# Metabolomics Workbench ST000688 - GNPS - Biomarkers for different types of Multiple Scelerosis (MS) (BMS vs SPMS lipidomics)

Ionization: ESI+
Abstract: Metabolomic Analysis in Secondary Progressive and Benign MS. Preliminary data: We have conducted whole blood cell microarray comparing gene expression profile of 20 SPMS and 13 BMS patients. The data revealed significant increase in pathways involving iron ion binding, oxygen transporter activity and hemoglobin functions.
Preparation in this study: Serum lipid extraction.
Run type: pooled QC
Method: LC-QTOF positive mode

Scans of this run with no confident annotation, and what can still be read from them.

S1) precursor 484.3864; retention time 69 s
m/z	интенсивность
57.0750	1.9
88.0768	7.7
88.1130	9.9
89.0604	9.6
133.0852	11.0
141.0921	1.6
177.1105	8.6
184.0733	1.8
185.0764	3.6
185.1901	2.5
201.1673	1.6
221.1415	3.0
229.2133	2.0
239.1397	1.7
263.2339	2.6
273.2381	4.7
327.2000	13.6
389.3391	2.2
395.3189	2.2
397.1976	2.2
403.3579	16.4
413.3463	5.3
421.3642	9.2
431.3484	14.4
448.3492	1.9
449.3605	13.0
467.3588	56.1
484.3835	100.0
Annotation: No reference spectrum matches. No confident formula. Losses from the precursor: NH3 to 467.3588. By mass alone: 89.0604 C4H9O2+, 88.1130 C5H14N+.

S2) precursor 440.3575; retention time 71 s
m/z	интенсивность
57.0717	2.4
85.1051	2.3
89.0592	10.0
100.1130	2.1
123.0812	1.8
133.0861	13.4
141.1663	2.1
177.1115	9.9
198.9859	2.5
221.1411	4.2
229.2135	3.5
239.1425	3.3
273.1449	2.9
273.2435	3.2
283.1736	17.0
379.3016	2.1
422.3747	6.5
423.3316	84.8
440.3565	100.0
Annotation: Tentatively CCCCCCCCCCOCCOCCOCCOCCOCCOCCO or a related isomer (C22H46O7, [M+NH4]+).
Assigned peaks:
440.3565 = precursor
423.3316 = C22H47O7+ loss of NH3
283.1736 = C12H27O7+
177.1115 = C8H17O4+
133.0861 = C6H13O3+
89.0592 = C4H9O2+
Chance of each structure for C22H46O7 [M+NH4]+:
CCCCCCCCCCOCCOCCOCCOCCOCCOCCO 59%
CC(C)CCCCCCCOCCOCCOCCOCCOCCOCCO 5%
CCCCCC(CCC)COCCOCCOCCOCCOCCOCCO 3%
other 33%

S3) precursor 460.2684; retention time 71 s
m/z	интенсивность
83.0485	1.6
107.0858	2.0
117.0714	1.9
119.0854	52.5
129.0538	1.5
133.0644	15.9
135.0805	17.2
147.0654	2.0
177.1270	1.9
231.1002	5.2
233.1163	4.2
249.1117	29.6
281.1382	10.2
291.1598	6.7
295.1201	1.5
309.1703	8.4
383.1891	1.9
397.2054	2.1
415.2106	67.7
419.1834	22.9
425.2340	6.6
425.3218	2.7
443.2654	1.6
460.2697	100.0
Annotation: Ion formula probably C26H38NO6+.
Assigned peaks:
460.2697 = precursor
425.2340 = C26H33O5+ loss of H2O + NH3
415.2106 = C24H31O6+ loss of C2H7N
309.1703 = C17H25O5+
291.1598 = C17H23O4+
281.1382 = C15H21O5+
249.1117 = C14H17O4+
233.1163 = C14H17O3+
231.1002 = C14H15O3+
135.0805 = C9H11O+
133.0644 = C9H9O+
119.0854 = C9H11+

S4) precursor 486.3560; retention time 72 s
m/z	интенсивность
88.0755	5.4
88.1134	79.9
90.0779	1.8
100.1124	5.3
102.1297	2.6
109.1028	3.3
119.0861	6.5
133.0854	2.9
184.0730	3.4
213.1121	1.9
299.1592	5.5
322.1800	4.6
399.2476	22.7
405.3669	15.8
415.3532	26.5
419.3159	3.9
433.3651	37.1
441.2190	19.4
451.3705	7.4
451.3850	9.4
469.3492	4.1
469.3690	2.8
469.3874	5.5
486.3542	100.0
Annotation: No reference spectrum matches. No confident formula. By mass alone: 119.0861 C9H11+, 100.1124 C6H14N+, 88.0755 C4H10NO+.

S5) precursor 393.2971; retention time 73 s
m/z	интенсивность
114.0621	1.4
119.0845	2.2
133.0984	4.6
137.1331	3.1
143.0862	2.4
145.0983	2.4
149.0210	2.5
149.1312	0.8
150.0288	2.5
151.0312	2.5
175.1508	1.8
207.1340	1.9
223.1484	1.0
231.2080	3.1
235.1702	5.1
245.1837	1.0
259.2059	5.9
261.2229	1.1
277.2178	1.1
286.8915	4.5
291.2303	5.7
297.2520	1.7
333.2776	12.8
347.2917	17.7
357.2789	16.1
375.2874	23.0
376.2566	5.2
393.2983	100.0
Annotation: Ion formula probably C24H41O4+.
Assigned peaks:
393.2983 = precursor
375.2874 = C24H39O3+ loss of H2O
357.2789 = C24H37O2+ loss of 2 H2O
347.2917 = C23H39O2+ loss of CH2O2
333.2776 = C22H37O2+ loss of C2H4O2
291.2303 = C19H31O2+
259.2059 = C18H27O+
235.1702 = C15H23O2+
143.0862 = C11H11+
137.1331 = C10H17+
119.0845 = C9H11+

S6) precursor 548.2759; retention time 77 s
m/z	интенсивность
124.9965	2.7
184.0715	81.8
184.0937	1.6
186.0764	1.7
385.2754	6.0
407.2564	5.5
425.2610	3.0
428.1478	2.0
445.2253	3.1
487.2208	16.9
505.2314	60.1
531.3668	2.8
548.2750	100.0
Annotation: Ion formula C27H44NNaO7P+; adduct and structure open. Likely class: Glycerophospholipids. A better scan would help confirm this.
Assigned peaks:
548.2750 = precursor
505.2314 = C25H39NaO7P+ loss of C2H5N
487.2208 = C25H37NaO6P+ loss of C2H7NO
385.2754 = C25H37O3+

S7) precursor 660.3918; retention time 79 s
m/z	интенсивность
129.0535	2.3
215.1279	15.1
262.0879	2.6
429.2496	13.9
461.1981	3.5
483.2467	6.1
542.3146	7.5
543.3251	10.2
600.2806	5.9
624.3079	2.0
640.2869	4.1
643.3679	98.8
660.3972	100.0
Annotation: [M+NH4]+ of C33H54O12; best candidate, uncertain: CC1(C)COC(=O)CCCCC(=O)OCC(C)(C)COC(=O)CCCCC(=O)OCC(C)(C)COC(=O)CCCCC(=O)OC1.
Assigned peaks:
660.3972 = precursor
643.3679 = C33H55O12+ loss of NH3
542.3146 = C24H48NO12+
429.2496 = C22H37O8+
215.1279 = C11H19O4+
Chance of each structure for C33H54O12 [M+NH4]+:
CC1(C)COC(=O)CCCCC(=O)OCC(C)(C)COC(=O)CCCCC(=O)OCC(C)(C)COC(=O)CCCCC(=O)OC1 52%
CC1CCOC(=O)CCCCC(=O)OCC(C)(C)COC(=O)CCCCC(=O)OCC(C)(C)COC(=O)CCCCC(=O)OC1 (in silico) 3%
other 45%

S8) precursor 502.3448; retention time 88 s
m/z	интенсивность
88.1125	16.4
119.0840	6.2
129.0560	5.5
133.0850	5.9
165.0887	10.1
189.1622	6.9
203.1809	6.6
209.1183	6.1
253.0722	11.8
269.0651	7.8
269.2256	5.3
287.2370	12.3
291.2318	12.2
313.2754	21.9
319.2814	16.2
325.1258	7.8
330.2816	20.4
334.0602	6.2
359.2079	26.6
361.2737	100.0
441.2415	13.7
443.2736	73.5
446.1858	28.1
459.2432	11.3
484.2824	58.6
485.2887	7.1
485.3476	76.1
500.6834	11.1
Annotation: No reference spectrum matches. No confident formula. By mass alone: 88.1125 C5H14N+.

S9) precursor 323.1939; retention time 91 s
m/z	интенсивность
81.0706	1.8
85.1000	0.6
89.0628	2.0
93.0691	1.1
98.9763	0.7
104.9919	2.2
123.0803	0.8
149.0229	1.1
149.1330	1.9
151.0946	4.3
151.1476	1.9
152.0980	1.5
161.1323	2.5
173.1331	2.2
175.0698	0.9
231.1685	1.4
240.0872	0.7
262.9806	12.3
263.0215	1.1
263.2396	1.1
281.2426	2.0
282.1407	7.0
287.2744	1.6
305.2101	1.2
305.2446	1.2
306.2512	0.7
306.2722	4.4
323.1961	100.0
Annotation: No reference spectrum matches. No confident formula. By mass alone: 151.1476 C11H19+, 149.1330 C11H17+, 93.0691 C7H9+, 85.1000 C6H13+, 81.0706 C6H9+.

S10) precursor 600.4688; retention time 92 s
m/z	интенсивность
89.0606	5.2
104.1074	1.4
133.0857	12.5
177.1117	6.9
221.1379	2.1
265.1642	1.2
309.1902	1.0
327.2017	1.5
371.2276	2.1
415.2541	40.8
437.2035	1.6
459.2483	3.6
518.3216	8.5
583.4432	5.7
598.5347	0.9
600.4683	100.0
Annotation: Tentatively Polidocanol, CCCCCCCCCCCCOCCOCCOCCOCCOCCOCCOCCOCCOCCO or a related isomer (C30H62O10, [M+NH4]+). Likely class: Organooxygen compounds.
Assigned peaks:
600.4683 = precursor
583.4432 = C30H63O10+ loss of NH3
415.2541 = C18H39O10+
371.2276 = C16H35O9+
221.1379 = C10H21O5+
177.1117 = C8H17O4+
133.0857 = C6H13O3+
89.0606 = C4H9O2+
Chance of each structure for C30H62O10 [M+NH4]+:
Polidocanol, CCCCCCCCCCCCOCCOCCOCCOCCOCCOCCOCCOCCOCCO 66%
CCCCCCCCCCC(C)OCCOCCOCCOCCOCCOCCOCCOCCOCCO (in silico) 3%
other 31%

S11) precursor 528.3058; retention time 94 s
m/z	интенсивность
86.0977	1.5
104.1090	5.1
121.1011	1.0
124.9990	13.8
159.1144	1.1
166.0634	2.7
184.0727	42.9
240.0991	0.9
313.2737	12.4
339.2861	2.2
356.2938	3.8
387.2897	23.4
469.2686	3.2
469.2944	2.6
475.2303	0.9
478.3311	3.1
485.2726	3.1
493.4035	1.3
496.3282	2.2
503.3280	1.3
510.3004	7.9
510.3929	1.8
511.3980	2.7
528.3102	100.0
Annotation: Ion formula probably C27H47NO7P+. A better scan would help confirm this.
Assigned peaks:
528.3102 = precursor
510.3004 = C27H45NO6P+ loss of H2O
469.2686 = C25H42O6P+ loss of C2H5NO
387.2897 = C25H39O3+
356.2938 = C24H38NO+
313.2737 = C19H37O3+
184.0727 = C5H15NO4P+
166.0634 = C5H13NO3P+
124.9990 = C2H6O4P+

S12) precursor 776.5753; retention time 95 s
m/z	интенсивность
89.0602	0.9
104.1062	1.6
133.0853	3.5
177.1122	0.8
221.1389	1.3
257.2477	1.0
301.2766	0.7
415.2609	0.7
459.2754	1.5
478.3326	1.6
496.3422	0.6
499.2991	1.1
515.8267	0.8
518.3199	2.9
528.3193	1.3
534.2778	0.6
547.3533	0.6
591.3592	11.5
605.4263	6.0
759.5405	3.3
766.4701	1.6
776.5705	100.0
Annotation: Ion formula probably C38H82NO14+. The call may need more than this one scan.
Assigned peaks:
776.5705 = precursor
759.5405 = C38H79O14+ loss of NH3
591.3592 = C26H55O14+
415.2609 = C29H35O2+
257.2477 = C16H33O2+
221.1389 = C10H21O5+
177.1122 = C8H17O4+
133.0853 = C6H13O3+
89.0602 = C4H9O2+
Chance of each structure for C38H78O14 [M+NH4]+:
CCCCCCCCCCCCOCCOCCOCCOCCOCCOCCOCCOCCOCCOCCOCCOCCOCCO 20%
other 80%

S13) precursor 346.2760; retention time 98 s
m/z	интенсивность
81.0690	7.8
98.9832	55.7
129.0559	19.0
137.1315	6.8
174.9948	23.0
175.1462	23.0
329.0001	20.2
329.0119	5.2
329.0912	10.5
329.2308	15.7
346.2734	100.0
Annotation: Ion formula probably C22H36NO2+. A better scan would help confirm this.

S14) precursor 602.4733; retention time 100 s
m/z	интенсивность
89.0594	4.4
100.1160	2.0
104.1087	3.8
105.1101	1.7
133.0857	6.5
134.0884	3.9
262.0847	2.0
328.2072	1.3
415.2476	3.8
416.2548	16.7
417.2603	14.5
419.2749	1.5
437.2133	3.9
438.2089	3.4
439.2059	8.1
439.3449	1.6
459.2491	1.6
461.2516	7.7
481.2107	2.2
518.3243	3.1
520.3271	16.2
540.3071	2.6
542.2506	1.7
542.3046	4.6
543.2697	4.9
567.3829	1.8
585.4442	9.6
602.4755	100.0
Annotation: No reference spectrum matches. No confident formula. Losses from the precursor: NH3 to 585.4442. By mass alone: 89.0594 C4H9O2+.

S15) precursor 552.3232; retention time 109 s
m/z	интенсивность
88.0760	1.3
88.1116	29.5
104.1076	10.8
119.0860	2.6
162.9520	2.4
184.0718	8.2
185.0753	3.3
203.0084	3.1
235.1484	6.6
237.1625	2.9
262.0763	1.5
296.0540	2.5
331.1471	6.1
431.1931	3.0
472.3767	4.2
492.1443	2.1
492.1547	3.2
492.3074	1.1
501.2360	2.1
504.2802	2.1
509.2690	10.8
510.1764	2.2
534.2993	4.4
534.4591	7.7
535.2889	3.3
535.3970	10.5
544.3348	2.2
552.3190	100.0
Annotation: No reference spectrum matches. No confident formula. By mass alone: 119.0860 C9H11+, 104.1076 C5H14NO+, 88.1116 C5H14N+.

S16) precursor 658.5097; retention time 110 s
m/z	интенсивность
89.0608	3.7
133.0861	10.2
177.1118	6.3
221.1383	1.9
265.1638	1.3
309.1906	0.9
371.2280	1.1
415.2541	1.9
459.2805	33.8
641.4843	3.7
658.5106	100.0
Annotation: C33H72NO11+; most likely C33H68O11 as [M+NH4]+. No structure assigned.
Assigned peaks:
658.5106 = precursor
641.4843 = C33H69O11+ loss of NH3
459.2805 = C20H43O11+
415.2541 = C18H39O10+
221.1383 = C10H21O5+
177.1118 = C8H17O4+
133.0861 = C6H13O3+
Chance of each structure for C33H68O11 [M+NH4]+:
CCCCCCCCCCCC(C)OCCOCCOCCOCCOCCOCCOCCOCCOCCOCCO 28%
C13-Alcohol-10-ethoxylate, CCCCCCCCCCCCCOCCOCCOCCOCCOCCOCCOCCOCCOCCOCCO 10%
other 62%

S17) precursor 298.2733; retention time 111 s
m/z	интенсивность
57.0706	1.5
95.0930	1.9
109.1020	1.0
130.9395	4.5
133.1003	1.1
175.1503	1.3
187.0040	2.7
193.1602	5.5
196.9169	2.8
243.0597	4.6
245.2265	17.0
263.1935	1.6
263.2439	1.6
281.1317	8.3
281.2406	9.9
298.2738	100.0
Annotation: Ion formula probably C18H36NO2+.

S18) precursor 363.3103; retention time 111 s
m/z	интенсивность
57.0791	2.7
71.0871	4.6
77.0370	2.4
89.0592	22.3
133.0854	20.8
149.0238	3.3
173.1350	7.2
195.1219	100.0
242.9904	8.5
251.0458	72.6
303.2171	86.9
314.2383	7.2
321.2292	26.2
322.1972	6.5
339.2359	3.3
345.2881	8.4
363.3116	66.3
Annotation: C20H43O5+; most likely C20H42O5 as [M+H]+. No structure assigned.

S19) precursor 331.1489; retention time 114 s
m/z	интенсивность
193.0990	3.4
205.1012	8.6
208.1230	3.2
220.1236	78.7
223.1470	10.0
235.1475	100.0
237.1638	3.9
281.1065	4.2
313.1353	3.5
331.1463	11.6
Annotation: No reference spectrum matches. Tentative formulas, best first: C18H23N2O2S+ 0.09.
